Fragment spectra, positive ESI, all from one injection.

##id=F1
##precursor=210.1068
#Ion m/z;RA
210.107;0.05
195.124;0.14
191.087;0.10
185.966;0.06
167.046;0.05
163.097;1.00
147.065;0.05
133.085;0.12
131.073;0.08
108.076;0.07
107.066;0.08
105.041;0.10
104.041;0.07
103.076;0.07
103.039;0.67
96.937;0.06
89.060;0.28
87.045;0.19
Low-mass fragments fit 103.039 C4H7O3+. Formula: undetermined. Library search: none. RT = 0.7 min

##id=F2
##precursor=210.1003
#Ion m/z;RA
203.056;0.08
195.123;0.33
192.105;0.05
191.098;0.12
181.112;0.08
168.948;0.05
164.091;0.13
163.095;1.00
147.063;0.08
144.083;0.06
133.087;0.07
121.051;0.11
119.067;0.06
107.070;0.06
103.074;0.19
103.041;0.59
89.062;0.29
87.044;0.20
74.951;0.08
Low-mass fragments fit 87.044 C4H7O2+. Formula: undetermined. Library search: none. RT = 0.8 min

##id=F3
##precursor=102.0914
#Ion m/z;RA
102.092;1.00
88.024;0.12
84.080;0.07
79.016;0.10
Ion formula C5H12NO+; adduct and structure open. This scan alone may not settle the call. RT = 0.9 min

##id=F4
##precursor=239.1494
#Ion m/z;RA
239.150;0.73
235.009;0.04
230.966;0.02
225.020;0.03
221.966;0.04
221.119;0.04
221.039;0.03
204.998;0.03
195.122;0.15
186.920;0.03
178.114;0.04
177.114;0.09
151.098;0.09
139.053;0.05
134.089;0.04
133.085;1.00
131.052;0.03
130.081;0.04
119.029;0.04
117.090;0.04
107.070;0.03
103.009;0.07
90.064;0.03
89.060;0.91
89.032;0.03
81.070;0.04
Tentatively pentaethylene glycol, OCCOCCOCCOCCOCCO or a related isomer (C10H22O6, [M+H]+). This scan alone may not settle the call. Confidence 0.51. RT = 1.4 min.
Possible structures for C10H22O6 [M+H]+ (probability): pentaethylene glycol, OCCOCCOCCOCCOCCO (0.35); not listed (0.65)
Peak formulas, by exact mass: 239.150 C10H23O6+ (precursor); 195.122 C8H19O5+ (C2H4O lost); 89.060 C4H9O2+ (C6H14O4 lost)

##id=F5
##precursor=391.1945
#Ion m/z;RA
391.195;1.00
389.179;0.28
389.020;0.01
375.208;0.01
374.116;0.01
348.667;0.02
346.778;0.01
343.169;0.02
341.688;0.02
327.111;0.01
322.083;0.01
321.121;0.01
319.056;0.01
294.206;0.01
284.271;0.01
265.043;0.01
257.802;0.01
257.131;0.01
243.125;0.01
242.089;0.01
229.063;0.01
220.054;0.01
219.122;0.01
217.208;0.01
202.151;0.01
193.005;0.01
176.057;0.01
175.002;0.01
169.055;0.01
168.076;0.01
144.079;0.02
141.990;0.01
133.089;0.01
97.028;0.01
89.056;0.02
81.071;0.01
Tentative composition C16H32NaO9+. This ion alone may not settle the call. RT = 2.7 min

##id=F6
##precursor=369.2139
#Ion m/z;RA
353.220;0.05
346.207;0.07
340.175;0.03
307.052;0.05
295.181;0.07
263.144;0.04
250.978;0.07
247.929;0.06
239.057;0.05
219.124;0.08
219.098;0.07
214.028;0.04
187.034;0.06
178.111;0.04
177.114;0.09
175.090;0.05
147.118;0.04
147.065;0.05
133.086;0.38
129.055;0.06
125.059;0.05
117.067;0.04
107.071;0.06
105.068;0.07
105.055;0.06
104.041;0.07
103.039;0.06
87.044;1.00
Low-mass fragments fit 107.071 C4H11O3+, 105.055 C4H9O3+, 103.039 C4H7O3+, 87.044 C4H7O2+. Formula: undetermined. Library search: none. RT = 2.7 min

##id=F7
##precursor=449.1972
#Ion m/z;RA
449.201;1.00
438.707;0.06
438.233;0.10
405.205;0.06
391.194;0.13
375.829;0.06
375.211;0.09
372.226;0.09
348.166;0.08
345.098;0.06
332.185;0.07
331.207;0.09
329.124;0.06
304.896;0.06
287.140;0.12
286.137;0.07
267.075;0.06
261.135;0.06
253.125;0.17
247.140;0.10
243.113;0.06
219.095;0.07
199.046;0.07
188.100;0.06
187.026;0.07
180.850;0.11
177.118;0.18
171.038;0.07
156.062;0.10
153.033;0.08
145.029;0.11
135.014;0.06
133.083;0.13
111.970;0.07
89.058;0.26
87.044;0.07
Precursor loses CO2 to 405.205. Low-mass fragments fit 87.044 C4H7O2+. Formula: undetermined. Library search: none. RT = 2.9 min

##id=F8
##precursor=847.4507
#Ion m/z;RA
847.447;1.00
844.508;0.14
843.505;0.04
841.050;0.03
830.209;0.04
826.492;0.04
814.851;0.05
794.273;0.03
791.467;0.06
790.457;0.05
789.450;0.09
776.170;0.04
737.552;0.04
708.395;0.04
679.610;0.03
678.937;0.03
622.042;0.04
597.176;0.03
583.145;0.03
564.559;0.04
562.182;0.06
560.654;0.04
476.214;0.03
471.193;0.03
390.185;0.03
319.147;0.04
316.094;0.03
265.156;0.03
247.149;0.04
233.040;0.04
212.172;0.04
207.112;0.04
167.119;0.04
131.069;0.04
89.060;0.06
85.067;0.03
Tentative composition C36H72NaO20+. This ion alone may not settle the call. RT = 3.2 min

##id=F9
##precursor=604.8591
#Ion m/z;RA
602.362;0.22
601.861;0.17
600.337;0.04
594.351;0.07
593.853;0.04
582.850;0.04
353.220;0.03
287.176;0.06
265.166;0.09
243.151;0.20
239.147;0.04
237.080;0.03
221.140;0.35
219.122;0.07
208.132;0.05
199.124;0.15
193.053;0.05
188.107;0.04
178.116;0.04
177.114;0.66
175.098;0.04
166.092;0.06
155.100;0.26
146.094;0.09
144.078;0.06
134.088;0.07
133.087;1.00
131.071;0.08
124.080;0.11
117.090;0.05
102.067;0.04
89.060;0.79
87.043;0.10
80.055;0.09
Low-mass fragments fit 131.071 C6H11O3+, 89.060 C4H9O2+. Commonly read as 89.060 (polyethylene glycol unit), though other structures fit. Formula: undetermined. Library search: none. RT = 3.5 min

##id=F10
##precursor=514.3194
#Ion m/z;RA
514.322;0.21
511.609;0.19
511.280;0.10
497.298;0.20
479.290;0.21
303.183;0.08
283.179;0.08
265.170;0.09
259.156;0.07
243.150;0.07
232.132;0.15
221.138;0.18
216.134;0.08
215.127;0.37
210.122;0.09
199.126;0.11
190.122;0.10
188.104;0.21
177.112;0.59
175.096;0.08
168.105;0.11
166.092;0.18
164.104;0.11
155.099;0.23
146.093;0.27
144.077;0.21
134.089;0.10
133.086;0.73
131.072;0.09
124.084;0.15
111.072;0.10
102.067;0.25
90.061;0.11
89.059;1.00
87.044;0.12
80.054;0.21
Likely formula C23H44O11 ([M+NH4]+, ion C23H48NO11+). Confidence 0.89. RT = 3.7 min.
Possible structures for C23H44O11 [M+NH4]+ (probability): O=C(O)CCCCCCCC(=O)OCCOCCOCCOCCOCCOCCOCCO (in silico) (0.18); not listed (0.82)
Peak formulas, by exact mass: 514.322 C23H48NO11+ (precursor); 232.132 C14H18NO2+; 221.138 C10H21O5+; 215.127 C11H19O4+; 190.122 C12H16NO+; 177.112 C8H17O4+; 175.096 C8H15O4+; 89.059 C4H9O2+; 87.044 C4H7O2+

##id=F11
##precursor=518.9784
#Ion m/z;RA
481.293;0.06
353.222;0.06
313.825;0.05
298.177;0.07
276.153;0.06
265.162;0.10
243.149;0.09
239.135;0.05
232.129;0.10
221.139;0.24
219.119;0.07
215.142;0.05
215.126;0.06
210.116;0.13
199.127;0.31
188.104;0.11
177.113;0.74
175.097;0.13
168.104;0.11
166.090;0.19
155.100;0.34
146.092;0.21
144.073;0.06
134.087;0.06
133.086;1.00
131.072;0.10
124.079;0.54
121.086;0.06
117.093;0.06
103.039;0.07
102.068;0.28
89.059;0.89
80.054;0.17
Low-mass fragments fit 121.086 C5H13O3+, 103.039 C4H7O3+, 89.059 C4H9O2+. Commonly read as 89.059 (polyethylene glycol unit), though other structures fit. Formula: undetermined. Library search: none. RT = 3.7 min

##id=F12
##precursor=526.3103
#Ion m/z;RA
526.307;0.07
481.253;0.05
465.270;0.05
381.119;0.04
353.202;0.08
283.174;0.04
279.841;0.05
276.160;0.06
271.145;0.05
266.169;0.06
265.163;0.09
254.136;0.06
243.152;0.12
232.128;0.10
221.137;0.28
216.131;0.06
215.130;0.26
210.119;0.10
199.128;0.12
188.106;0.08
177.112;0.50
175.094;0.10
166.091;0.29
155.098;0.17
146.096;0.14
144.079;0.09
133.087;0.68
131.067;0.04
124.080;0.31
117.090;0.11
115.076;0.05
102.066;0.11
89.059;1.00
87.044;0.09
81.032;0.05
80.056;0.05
Low-mass fragments fit 146.096 C10H12N+, 89.059 C4H9O2+, 87.044 C4H7O2+. Commonly read as 89.059 (polyethylene glycol unit), though other structures fit. Formula: undetermined. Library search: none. RT = 3.7 min

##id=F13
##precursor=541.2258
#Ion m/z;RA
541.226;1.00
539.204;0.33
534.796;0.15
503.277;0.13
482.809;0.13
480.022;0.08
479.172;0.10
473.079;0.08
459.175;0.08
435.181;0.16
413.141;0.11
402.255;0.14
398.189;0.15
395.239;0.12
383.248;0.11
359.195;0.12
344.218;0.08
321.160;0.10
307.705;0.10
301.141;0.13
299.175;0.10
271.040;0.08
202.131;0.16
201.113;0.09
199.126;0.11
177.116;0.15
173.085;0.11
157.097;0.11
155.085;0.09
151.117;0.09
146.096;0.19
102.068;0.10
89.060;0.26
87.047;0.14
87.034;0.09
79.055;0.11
Low-mass fragments fit 155.085 C12H11+, 146.096 C10H12N+, 89.060 C4H9O2+, 79.055 C6H7+. Commonly read as 89.060 (polyethylene glycol unit), though other structures fit. Formula: undetermined. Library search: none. RT = 4.5 min

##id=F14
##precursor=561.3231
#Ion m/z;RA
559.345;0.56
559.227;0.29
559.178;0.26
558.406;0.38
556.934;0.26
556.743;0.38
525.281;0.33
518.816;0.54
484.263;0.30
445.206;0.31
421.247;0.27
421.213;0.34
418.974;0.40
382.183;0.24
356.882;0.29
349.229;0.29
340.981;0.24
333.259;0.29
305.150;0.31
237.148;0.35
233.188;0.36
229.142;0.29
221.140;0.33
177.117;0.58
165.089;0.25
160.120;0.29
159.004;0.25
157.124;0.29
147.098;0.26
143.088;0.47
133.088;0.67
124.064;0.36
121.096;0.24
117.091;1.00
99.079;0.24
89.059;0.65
Low-mass fragments fit 121.096 C4H13N2O2+, 117.091 C6H13O2+, 89.059 C4H9O2+. Commonly read as 89.059 (polyethylene glycol unit), though other structures fit. Formula: undetermined. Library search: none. RT = 4.6 min

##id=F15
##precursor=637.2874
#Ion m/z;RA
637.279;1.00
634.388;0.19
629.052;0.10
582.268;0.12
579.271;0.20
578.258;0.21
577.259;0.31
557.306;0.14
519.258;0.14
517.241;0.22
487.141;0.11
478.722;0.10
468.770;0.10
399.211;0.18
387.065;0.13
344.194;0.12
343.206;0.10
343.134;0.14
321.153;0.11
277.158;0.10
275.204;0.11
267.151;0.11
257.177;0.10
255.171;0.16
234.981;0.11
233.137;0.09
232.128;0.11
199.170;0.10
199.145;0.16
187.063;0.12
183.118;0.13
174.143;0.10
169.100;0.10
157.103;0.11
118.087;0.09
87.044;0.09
Tentative composition C30H46NaO13+. This scan alone may not settle the call. RT = 5.1 min

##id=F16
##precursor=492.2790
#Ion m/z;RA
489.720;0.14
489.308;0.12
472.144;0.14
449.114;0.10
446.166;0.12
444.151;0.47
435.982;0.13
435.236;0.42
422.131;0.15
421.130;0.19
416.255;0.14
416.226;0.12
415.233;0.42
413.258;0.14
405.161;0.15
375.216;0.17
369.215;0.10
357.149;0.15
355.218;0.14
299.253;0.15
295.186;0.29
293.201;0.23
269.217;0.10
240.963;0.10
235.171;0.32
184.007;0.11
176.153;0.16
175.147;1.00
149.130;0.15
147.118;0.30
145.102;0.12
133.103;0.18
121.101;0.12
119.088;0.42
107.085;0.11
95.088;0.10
Tentative composition C30H36F2N3O+. This scan alone may not settle the call. RT = 5.2 min

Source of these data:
Organism or sample type: Homo sapiens
MS platform: maXis impact HD
Preparation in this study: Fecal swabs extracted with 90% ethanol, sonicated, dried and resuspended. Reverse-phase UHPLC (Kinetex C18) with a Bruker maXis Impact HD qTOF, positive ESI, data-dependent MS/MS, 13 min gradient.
Extract: 90% ethanol-water
Material: stool (fecal swab)
Method: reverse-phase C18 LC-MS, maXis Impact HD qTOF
Title: American Gut Phase 1 - Metabolomics
Keywords: human, stool, fecal, metabolome
